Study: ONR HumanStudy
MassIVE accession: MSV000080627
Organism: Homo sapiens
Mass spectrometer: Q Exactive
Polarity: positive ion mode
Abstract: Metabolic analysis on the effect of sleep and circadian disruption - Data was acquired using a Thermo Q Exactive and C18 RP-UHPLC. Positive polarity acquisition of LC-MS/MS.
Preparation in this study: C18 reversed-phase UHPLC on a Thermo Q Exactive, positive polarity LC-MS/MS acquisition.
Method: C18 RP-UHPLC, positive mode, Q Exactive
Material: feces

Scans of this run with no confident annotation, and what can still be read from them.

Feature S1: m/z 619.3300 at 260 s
59.0496(311) C3H7O+;
81.0706(246) C6H9+;
83.0854(209) C6H11+;
95.0855(243) C7H11+;
97.1011(449) C7H13+;
107.0854(274) C8H11+;
123.0802(460);
125.0961(735);
151.0754(450) C9H11O2+;
153.0929(184);
189.1122(645) C9H17O4+;
227.1277(1000) C12H19O4+;
245.1372(323) C12H21O5+;
413.2231(172)
Annotation: Ion C30H51O13+, likely [M+H]+ of C30H50O13; structure open. This scan alone may not settle the call.

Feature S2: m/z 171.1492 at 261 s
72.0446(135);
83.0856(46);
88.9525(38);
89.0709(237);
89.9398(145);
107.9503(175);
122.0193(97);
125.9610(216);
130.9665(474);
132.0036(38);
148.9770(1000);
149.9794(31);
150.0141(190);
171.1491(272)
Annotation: Tentative composition C9H19N2O+. Much of the strong signal is not assigned to this ion.

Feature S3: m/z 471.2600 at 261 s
81.0699(87) C6H9+;
93.0699(97) C7H9+;
95.0854(143) C7H11+;
97.1010(146) C7H13+;
107.0855(145) C8H11+;
125.0961(294);
135.1168(159) C10H15+;
145.1012(89) C11H13+;
163.1116(294) C11H15O+;
189.1121(191) C9H17O4+;
227.1276(1000) C12H19O4+;
228.1309(144);
245.1376(255) C12H21O5+;
453.2475(184) C24H37O8+ (loss of H2O)
Annotation: Ion C24H39O9+, likely [M+H]+ of C24H38O9; structure open.

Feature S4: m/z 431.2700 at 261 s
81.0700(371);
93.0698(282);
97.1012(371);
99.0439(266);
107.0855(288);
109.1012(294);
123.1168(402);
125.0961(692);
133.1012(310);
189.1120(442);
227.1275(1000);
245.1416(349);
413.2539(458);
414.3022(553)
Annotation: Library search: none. No confident formula. Low-mass fragments fit 133.1012 C10H13+, 123.1168 C9H15+, 109.1012 C8H13+, 107.0855 C8H11+, 97.1012 C7H13+, 93.0698 C7H9+, 81.0700 C6H9+.

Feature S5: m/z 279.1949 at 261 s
57.0703(358) C4H9+;
67.0545(530) C5H7+;
71.0858(405) C5H11+;
81.0699(1000) C6H9+;
95.0855(708) C7H11+;
99.0441(382) C5H7O2+;
99.0805(359) C6H11O+;
107.0856(463) C8H11+;
109.0648(652) C7H9O+;
109.1012(579) C8H13+;
149.0234(721);
204.0435(505);
213.9224(383);
279.1976(514) C17H27O3+ (precursor)
Annotation: Tentative composition C17H27O3+.

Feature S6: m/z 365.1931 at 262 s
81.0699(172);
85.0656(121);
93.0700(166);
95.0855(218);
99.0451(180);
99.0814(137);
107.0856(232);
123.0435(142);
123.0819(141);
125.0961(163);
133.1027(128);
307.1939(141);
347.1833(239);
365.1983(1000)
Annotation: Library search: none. No confident formula. Mass differences fit H2O to 347.1833. Low-mass fragments fit 107.0856 C8H11+, 99.0814 C6H11O+, 99.0451 C5H7O2+, 95.0855 C7H11+, 93.0700 C7H9+, 85.0656 C5H9O+, 81.0699 C6H9+.

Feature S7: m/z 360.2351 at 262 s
81.0700(731) C6H9+;
83.0493(472) C5H7O+;
93.0699(498) C7H9+;
95.0854(694) C7H11+;
99.0804(775) C6H11O+;
107.0855(644) C8H11+;
109.0650(762) C7H9O+;
109.1012(557) C8H13+;
125.0963(787);
155.1066(649) C9H15O2+;
189.1123(601) C9H17O4+;
209.1170(471);
261.1843(640) C17H25O2+ (loss of CH9NO4);
279.1946(1000) C17H27O3+ (loss of CH7NO3)
Annotation: Ion C18H34NO6+, likely [M+NH4]+ of C18H30O6; structure open. This scan alone may not settle the call.

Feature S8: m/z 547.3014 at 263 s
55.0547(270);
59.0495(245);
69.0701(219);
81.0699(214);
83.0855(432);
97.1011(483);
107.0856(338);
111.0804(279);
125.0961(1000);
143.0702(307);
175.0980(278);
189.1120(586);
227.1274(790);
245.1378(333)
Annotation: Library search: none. Candidate ion formulas, none certain: C29H43N2O8+, score 0.08. Low-mass fragments fit 107.0856 C8H11+, 97.1011 C7H13+, 83.0855 C6H11+, 81.0699 C6H9+, 69.0701 C5H9+, 59.0495 C3H7O+, 55.0547 C4H7+.

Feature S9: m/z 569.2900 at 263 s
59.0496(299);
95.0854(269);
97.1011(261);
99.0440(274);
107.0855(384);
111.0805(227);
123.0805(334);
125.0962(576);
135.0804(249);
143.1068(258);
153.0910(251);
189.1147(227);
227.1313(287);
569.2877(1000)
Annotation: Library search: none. No confident formula. Low-mass fragments fit 107.0855 C8H11+, 97.1011 C7H13+, 95.0854 C7H11+, 59.0496 C3H7O+.

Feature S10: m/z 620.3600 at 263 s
59.0496(736) C3H7O+;
81.0706(370) C6H9+;
83.0855(587) C6H11+;
93.0707(376) C7H9+;
95.0855(431) C7H11+;
97.1012(548) C7H13+;
107.0855(480) C8H11+;
109.0661(389) C7H9O+;
111.0817(402);
125.0977(1000);
133.1028(362);
189.1127(614) C9H17O4+;
227.1274(995) C12H19O4+;
245.1377(520) C12H21O5+
Annotation: Tentative composition C30H54NO12+.

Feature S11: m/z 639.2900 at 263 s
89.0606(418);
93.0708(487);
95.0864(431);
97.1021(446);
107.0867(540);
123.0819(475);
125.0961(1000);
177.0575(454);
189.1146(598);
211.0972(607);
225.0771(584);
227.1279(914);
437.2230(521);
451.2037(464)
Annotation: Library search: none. No confident formula. Low-mass fragments fit 107.0867 C8H11+, 97.1021 C7H13+, 95.0864 C7H11+, 93.0708 C7H9+, 89.0606 C4H9O2+. Possible markers: 89.0606 (polyethylene glycol unit).

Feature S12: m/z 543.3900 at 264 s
59.0495(1000) C3H7O+;
71.0493(399) C4H7O+;
81.0700(354) C6H9+;
93.0698(336) C7H9+;
95.0855(315) C7H11+;
99.0441(443) C5H7O2+;
107.0855(548) C8H11+;
109.0661(341);
109.1012(381) C8H13+;
125.0961(646);
127.1119(619) C8H15O+;
143.1086(346);
155.1088(414);
165.1276(319) C11H17O+
Annotation: Tentative composition C30H55O8+.
Chance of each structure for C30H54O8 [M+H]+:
- CC(C)(O)C1CCC(C)(C2CCC(C)(C(O)CCC(O)C3(C)CCC(C4(C)CCC(C(C)(C)O)O4)O3)O2)O1: 0.07
- CC(C)(O)C1CCC(C)(C(O)CCC(C)(O)C2CCC3OC(C4(C)CCC(C(C)(C)O)O4)CCC3(C)O2)O1 (in silico): 0.07
- something else: 0.86

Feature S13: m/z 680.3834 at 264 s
83.0856(202) C6H11+;
97.1011(511) C7H13+;
107.0866(211) C8H11+;
121.1013(223) C9H13+;
125.0962(845);
171.1013(150) C9H15O3+;
185.1171(171) C10H17O3+;
189.1123(765) C9H17O4+;
227.1275(1000) C12H19O4+;
228.1308(169);
245.1382(249) C12H21O5+;
415.2328(277) C21H35O8+;
457.2429(175) C23H37O9+;
475.2534(267) C23H39O10+
Annotation: Tentative composition C32H58NO14+.

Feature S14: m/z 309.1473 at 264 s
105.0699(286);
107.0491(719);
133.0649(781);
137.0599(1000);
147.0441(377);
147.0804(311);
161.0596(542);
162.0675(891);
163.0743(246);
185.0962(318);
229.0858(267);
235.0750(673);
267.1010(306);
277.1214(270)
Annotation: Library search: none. Candidate ion formulas, none certain: C20H21O3+, score 0.64. Assuming C20H21O3+: peaks explained: 277.1214 C19H17O2+, 267.1010 C17H15O3+, 235.0750 C16H11O2+, 229.0858 C14H13O3+, 185.0962 C13H13O+, 163.0743 C10H11O2+, 161.0596 C10H9O2+, 147.0804 C10H11O+, 147.0441 C9H7O2+, 137.0599 C8H9O2+, 133.0649 C9H9O+, 107.0491 C7H7O+, 105.0699 C8H9+. Mass differences fit CH4O to 277.1214, C3H6 to 267.1010.

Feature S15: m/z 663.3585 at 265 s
83.0856(158) C6H11+;
93.0707(146) C7H9+;
97.1012(579) C7H13+;
107.0856(237) C8H11+;
121.1011(233) C9H13+;
125.0962(833);
149.0961(186) C10H13O+;
171.1037(159);
189.1121(769) C9H17O4+;
227.1274(1000) C12H19O4+;
228.1312(170);
245.1376(200) C12H21O5+;
415.2347(170) C21H35O8+;
475.2527(174) C23H39O10+
Annotation: Ion C32H55O14+, likely [M+H]+ of C32H54O14; structure open.
